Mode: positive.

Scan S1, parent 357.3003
95.086: 1000 (C7H11+), 135.117: 963 (C10H15+), 121.101: 893, 81.070: 840 (C6H9+), 339.290: 777 (C21H39O3+), 247.242: 748 (C18H31+), 265.253: 725 (C18H33O+), 109.101: 672 (C8H13+), 83.086: 659 (C6H11+), 69.070: 653 (C5H9+), 67.055: 553 (C5H7+), 97.101: 545 (C7H13+), 57.070: 429 (C4H9+), 149.133: 427 (C11H17+), 93.070: 421 (C7H9+), 107.086: 404 (C8H11+), 55.055: 325 (C4H7+), 123.117: 272 (C9H15+), 71.086: 256 (C5H11+), 97.065: 212 (C6H9O+), 111.117: 212 (C8H15+), 340.293: 203
Assignment: A weak lead: MG 18:1, C21H40O4, [M+H]+. (p = 0.50). Retention time: 389 s.

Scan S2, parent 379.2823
89.060: 1000, 195.123: 994, 133.086: 570, 379.282: 394 (C21H40NaO4+ (precursor)), 71.086: 248 (C5H11+), 81.070: 241 (C6H9+), 151.097: 231 (C6H15O4+), 57.070: 196 (C4H9+), 95.086: 195 (C7H11+), 109.101: 183 (C8H13+), 306.280: 149, 121.101: 146, 97.101: 136 (C7H13+), 99.081: 131 (C6H11O+), 107.070: 122 (C4H11O3+), 97.065: 119 (C6H9O+), 69.070: 114 (C5H9+), 93.070: 114 (C7H9+), 363.290: 110, 149.024: 103, 107.086: 102 (C8H11+), 133.101: 99 (C10H13+)
Assignment: Ion C21H40NaO4+, likely [M+Na]+ of C21H40O4; structure open. A better scan would help confirm this. (p = 0.93). Retention time: 389 s.

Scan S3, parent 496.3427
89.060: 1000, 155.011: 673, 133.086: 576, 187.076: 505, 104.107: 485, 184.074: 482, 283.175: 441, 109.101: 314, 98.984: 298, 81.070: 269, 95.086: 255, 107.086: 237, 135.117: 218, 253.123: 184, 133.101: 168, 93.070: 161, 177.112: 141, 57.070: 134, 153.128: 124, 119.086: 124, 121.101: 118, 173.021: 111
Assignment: Fragments with one fitting formula: 153.128 C10H17O+, 135.117 C10H15+, 133.101 C10H13+, 133.086 C6H13O3+, 119.086 C9H11+, 109.101 C8H13+, 107.086 C8H11+, 104.107 C5H14NO+, 95.086 C7H11+, 93.070 C7H9+, 89.060 C4H9O2+, 81.070 C6H9+, 57.070 C4H9+. Formula: undetermined. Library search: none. Retention time: 389 s.

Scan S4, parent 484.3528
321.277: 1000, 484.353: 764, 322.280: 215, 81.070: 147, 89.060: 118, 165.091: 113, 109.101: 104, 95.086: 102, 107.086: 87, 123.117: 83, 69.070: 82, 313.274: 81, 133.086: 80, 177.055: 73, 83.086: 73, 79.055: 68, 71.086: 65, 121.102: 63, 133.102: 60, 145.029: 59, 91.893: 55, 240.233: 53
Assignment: Fragments with one fitting formula: 133.102 C10H13+, 133.086 C6H13O3+, 123.117 C9H15+, 109.101 C8H13+, 107.086 C8H11+, 95.086 C7H11+, 89.060 C4H9O2+, 83.086 C6H11+, 81.070 C6H9+, 79.055 C6H7+, 71.086 C5H11+, 69.070 C5H9+. Formula: undetermined. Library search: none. Retention time: 390 s.

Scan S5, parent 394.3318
86.097: 1000 (C5H12N+), 132.102: 925 (C6H14NO2+), 195.123: 242, 89.060: 223, 133.086: 120, 133.106: 54, 81.070: 50 (C6H9+), 95.086: 50 (C7H11+), 348.326: 47 (C23H42NO+), 87.100: 47, 109.101: 43 (C8H13+), 67.055: 37, 69.070: 28, 121.101: 28, 71.086: 27, 196.127: 24, 83.086: 23, 151.097: 21, 107.071: 20, 57.070: 19, 93.070: 18, 149.024: 17
Assignment: A weak lead: FA 18:2 amide of leucine, C24H43NO3, [M+H]+. (p = 0.62). Retention time: 390 s.

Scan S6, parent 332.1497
149.060: 1000 (C9H9O2+), 150.063: 104, 105.034: 65 (C7H5O+), 91.054: 14
Assignment: [M+NH4]+ of C18H18O5; probably Diethylene glycol dibenzoate, O=C(OCCOCCOC(=O)c1ccccc1)c1ccccc1 or a near isomer. (p = 0.89). Retention time: 390 s.
Structure candidates for C18H18O5 [M+NH4]+, most likely first: Diethylene glycol dibenzoate, O=C(OCCOCCOC(=O)c1ccccc1)c1ccccc1 49% | not listed 51%

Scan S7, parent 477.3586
165.091: 1000 (C10H13O2+), 315.230: 342, 109.101: 259 (C8H13+), 81.070: 247 (C6H9+), 95.086: 246 (C7H11+), 306.279: 235, 107.086: 173 (C8H11+), 121.101: 168, 205.123: 148 (C13H17O2+), 135.117: 147 (C10H15+), 69.070: 134 (C5H9+), 149.133: 125 (C11H17+), 166.094: 117, 149.096: 110 (C10H13O+), 123.117: 103 (C9H15+), 177.091: 93 (C11H13O2+), 93.070: 93 (C7H9+), 191.107: 90 (C12H15O2+), 133.101: 78 (C10H13+), 83.086: 77 (C6H11+), 147.117: 72 (C11H15+), 97.101: 70 (C7H13+)
Assignment: Ion C29H49O5+, likely [M+H]+ of C29H48O5; structure open. Class: Prenol lipids. (p = 0.84). Retention time: 391 s.
Structure candidates for C29H48O5 [M+H]+, most likely first: CC1=C(C)C(=O)C(CCC(C)(O)CCCC(C)CCCC(C)CCCC(C)C(=O)O)=C(C)C1=O 20% | not listed 80%

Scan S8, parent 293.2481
81.070: 1000 (C6H9+), 95.086: 830 (C7H11+), 67.055: 594 (C5H7+), 293.248: 331 (C19H33O2+ (precursor)), 109.101: 330 (C8H13+), 123.117: 193 (C9H15+), 90.977: 164, 135.117: 160 (C10H15+), 137.133: 152 (C10H17+), 121.101: 144, 107.086: 132 (C8H11+), 243.211: 127 (C18H27+), 93.070: 125 (C7H9+), 151.148: 110 (C11H19+), 173.133: 103, 261.222: 95 (C18H29O+), 69.070: 91 (C5H9+), 83.086: 90 (C6H11+), 149.133: 85 (C11H17+), 145.101: 84 (C11H13+), 133.101: 78 (C10H13+), 163.148: 78 (C12H19+)
Assignment: A weak lead: FA 18:3 methyl ester, C19H32O2, [M+H]+. (p = 0.84). Retention time: 391 s.

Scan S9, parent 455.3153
165.091: 1000 (C10H13O2+), 81.070: 363 (C6H9+), 95.086: 345 (C7H11+), 109.101: 334 (C8H13+), 123.117: 238 (C9H15+), 455.310: 209, 121.101: 207, 205.123: 199 (C13H17O2+), 85.029: 194 (C4H5O2+), 72.081: 184, 93.070: 182 (C7H9+), 203.107: 162 (C13H15O2+), 219.175: 155 (C15H23O+), 69.070: 146 (C5H9+), 107.086: 144 (C8H11+), 231.138: 135 (C15H19O2+), 319.261: 135, 135.117: 120 (C10H15+), 151.112: 119 (C10H15O+), 166.094: 119, 149.096: 119 (C10H13O+), 158.034: 118
Assignment: [M+H]+ of C29H42O4; a weak lead is 13'-carboxy-alpha-tocotrienol, CC(=CCCC(C)=CCCC1(C)CCc2c(C)c(O)c(C)c(C)c2O1)CCC=C(C)C(=O)O or something close to it. (p = 0.51). Retention time: 392 s.
Structure candidates for C29H42O4 [M+H]+, most likely first: 13'-carboxy-alpha-tocotrienol, CC(=CCCC(C)=CCCC1(C)CCc2c(C)c(O)c(C)c(C)c2O1)CCC=C(C)C(=O)O 34% | CC(=CCCC1(C)CCc2cc(O)c(C)c(C)c2O1)CCC=C(C)CC(C)C=C(C)C(=O)O 7% | not listed 59%

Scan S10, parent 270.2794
270.280: 1000 (C17H36NO+ (precursor)), 158.154: 284 (C9H20NO+), 57.070: 230 (C4H9+), 71.086: 178 (C5H11+), 149.060: 117, 60.045: 100 (C2H6NO+), 109.101: 88 (C8H13+), 91.891: 70, 254.248: 68 (C16H32NO+), 81.070: 67 (C6H9+), 87.044: 57, 95.086: 55 (C7H11+), 137.133: 55 (C10H17+), 255.123: 52, 147.117: 46, 121.101: 45, 67.055: 44 (C5H7+), 119.086: 42, 149.133: 42, 254.212: 41, 111.044: 41, 133.102: 40
Assignment: Ion C17H36NO+, likely [M+H]+ of C17H35NO; structure open. (p = 0.78). Retention time: 392 s.

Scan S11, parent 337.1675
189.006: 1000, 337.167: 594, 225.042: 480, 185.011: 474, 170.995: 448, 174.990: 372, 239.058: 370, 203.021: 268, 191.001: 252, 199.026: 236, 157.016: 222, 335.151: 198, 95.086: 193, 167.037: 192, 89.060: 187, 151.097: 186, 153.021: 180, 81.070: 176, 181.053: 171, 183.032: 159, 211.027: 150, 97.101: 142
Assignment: Reads as metal adduct ion. (p = 0.88). Retention time: 393 s.

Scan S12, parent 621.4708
337.235: 1000 (C18H34NaO4+), 338.238: 189, 95.086: 187 (C7H11+), 59.050: 182 (C3H7O+), 621.470: 164 (C35H66NaO7+ (precursor)), 121.101: 141, 81.070: 129 (C6H9+), 89.060: 123, 307.224: 111 (C17H32NaO3+), 109.101: 107 (C8H13+), 93.070: 88 (C7H9+), 107.086: 79 (C8H11+), 91.891: 78, 67.055: 78 (C5H7+), 149.097: 73 (C10H13O+), 161.133: 68 (C12H17+), 133.086: 65, 123.117: 63 (C9H15+), 147.117: 57 (C11H15+), 97.065: 55 (C6H9O+), 117.070: 52 (C9H9+), 277.217: 51 (C18H29O2+)
Assignment: Ion formula probably C35H66NaO7+. Retention time: 394 s.

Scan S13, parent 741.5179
86.097: 1000 (C5H12N+), 120.081: 271 (C8H10N+), 116.071: 256 (C5H10NO2+), 263.139: 153 (C14H19N2O3+), 89.060: 86, 59.050: 71 (C3H7O+), 69.070: 50 (C5H9+), 461.376: 49 (C28H49N2O3+), 133.086: 42, 87.100: 41, 233.165: 33, 74.060: 30, 121.084: 26, 348.290: 23, 87.044: 22, 264.143: 20, 91.891: 20, 462.377: 20, 70.065: 19, 261.161: 17, 101.060: 14, 73.029: 14
Assignment: Ion C42H69N4O7+, likely [M+H]+ of C42H68N4O7; structure open. (p = 0.77). Retention time: 395 s.

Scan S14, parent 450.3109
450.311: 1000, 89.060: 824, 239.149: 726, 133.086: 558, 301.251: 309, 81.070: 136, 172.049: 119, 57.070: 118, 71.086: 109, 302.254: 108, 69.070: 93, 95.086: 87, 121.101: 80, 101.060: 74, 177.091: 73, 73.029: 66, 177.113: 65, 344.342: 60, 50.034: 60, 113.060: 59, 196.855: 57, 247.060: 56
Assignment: Fragments with one fitting formula: 133.086 C6H13O3+, 113.060 C6H9O2+, 101.060 C5H9O2+, 95.086 C7H11+, 89.060 C4H9O2+, 81.070 C6H9+, 73.029 C3H5O2+, 71.086 C5H11+, 69.070 C5H9+. Formula: undetermined. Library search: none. Retention time: 395 s.

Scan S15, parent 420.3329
171.138: 1000 (C10H19O2+), 172.141: 123, 57.070: 112 (C4H9+), 127.112: 47 (C8H15O+), 165.091: 41 (C10H13O2+), 109.101: 28, 90.977: 26, 149.023: 24, 71.086: 23, 123.044: 21, 69.070: 19, 93.070: 18, 91.891: 17, 80.948: 17, 73.029: 16, 107.086: 16, 105.070: 15, 55.055: 14, 97.065: 13, 205.123: 13, 290.183: 13, 135.117: 13
Assignment: [M+NH4]+ of C22H42O6, probably Triethylene glycol bis(2-ethylhexanoate), CCCCC(CC)C(=O)OCCOCCOCCOC(=O)C(CC)CCCC. (p = 0.84). Retention time: 396 s.
Structure candidates for C22H42O6 [M+NH4]+, most likely first: Triethylene glycol bis(2-ethylhexanoate), CCCCC(CC)C(=O)OCCOCCOCCOC(=O)C(CC)CCCC 84% | not listed 16%

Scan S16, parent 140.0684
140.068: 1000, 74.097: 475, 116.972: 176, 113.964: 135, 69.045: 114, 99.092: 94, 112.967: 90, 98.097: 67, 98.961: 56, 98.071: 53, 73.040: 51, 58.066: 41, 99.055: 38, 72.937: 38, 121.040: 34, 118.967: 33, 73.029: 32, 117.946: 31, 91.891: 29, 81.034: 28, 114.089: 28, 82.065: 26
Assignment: Fragments with one fitting formula: 99.055 C4H7N2O+, 98.071 C4H8N3+, 73.040 C2H5N2O+, 73.029 C3H5O2+, 69.045 C3H5N2+, 58.066 C3H8N+. Formula: undetermined. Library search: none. Retention time: 397 s.

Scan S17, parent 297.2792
135.117: 1000 (C10H15+), 69.070: 998 (C5H9+), 247.242: 936 (C18H31+), 83.086: 921 (C6H11+), 97.101: 909 (C7H13+), 95.086: 853 (C7H11+), 121.101: 853, 81.070: 848 (C6H9+), 57.070: 778 (C4H9+), 149.133: 670 (C11H17+), 265.253: 654 (C18H33O+), 71.086: 539 (C5H11+), 109.101: 514 (C8H13+), 107.086: 472 (C8H11+), 55.055: 393 (C4H7+), 67.055: 387 (C5H7+), 93.070: 383 (C7H9+), 111.117: 374 (C8H15+), 184.889: 366, 163.148: 362 (C12H19+), 85.101: 348 (C6H13+), 97.065: 323 (C6H9O+)
Assignment: A weak lead: FA 18:1 methyl ester, C19H36O2, [M+H]+. (p = 0.64). Retention time: 397 s.

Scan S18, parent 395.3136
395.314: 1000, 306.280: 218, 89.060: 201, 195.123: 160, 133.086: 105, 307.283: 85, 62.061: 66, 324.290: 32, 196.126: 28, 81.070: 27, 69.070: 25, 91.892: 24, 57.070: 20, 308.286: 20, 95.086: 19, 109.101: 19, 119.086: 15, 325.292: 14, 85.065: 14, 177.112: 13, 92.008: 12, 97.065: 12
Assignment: Ion C22H44NaO4+, likely [M+Na]+ of C22H44O4; structure open. Retention time: 403 s.

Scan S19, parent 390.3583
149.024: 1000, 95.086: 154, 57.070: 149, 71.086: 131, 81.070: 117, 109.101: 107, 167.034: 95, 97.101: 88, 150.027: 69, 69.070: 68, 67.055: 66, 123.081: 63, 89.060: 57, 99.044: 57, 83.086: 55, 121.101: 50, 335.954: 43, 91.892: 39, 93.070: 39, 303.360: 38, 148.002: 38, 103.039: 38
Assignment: Ion formula probably C22H48NO4+. Another ion of the same compound would help confirm this. Retention time: 404 s.

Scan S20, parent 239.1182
239.118: 1000 (C15H15N2O+ (precursor)), 163.076: 554, 105.034: 500 (C7H5O+), 59.050: 330 (C3H7O+), 146.060: 322 (C9H8NO+), 90.977: 274, 147.068: 225 (C9H9NO+•), 89.060: 193, 100.112: 161, 123.081: 147 (C8H11O+), 135.117: 146, 69.070: 105 (C5H9+), 133.086: 98, 121.102: 93, 101.060: 76, 118.065: 75 (C8H8N+), 198.092: 74 (C13H12NO+), 211.124: 74 (C14H15N2+), 149.060: 71, 73.029: 71, 164.079: 70, 93.070: 70 (C7H9+)
Assignment: Ion formula probably C15H15N2O+. The call may need more than this one scan. (p = 0.84). Retention time: 405 s.

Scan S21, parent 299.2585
184.889: 1000, 81.070: 810 (C6H9+), 71.086: 727 (C5H11+), 83.086: 669 (C6H11+), 57.070: 654 (C4H9+), 69.070: 573 (C5H9+), 97.101: 558 (C7H13+), 141.128: 532 (C9H17O+), 60.045: 527, 95.086: 448 (C7H11+), 109.101: 401 (C8H13+), 123.117: 386 (C9H15+), 89.060: 298, 67.055: 294 (C5H7+), 245.227: 271 (C18H29+), 107.086: 240 (C8H11+), 111.117: 233 (C8H15+), 133.086: 230, 299.258: 229 (C18H35O3+ (precursor)), 133.101: 222 (C10H13+), 100.076: 207, 55.055: 191 (C4H7+)
Assignment: The ion is C18H35O3+. (p = 1.00). Retention time: 405 s.

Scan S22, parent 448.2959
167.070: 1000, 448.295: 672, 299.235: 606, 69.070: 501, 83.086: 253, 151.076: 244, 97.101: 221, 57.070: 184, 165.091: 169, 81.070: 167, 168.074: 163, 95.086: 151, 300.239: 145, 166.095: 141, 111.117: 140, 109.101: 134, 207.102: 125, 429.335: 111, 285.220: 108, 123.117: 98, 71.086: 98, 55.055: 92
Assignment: Fragments with one fitting formula: 165.091 C10H13O2+, 151.076 C9H11O2+, 123.117 C9H15+, 111.117 C8H15+, 109.101 C8H13+, 97.101 C7H13+, 95.086 C7H11+, 83.086 C6H11+, 81.070 C6H9+, 71.086 C5H11+, 69.070 C5H9+, 57.070 C4H9+. Formula: undetermined. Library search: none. Retention time: 405 s.

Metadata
Sample origin: Mus musculus
Acquired on: Q Exactive
Material: feces
Method: C18 positive mode DDA Q Exactive
Data set: Maternal Infant Mouse Antibiotics
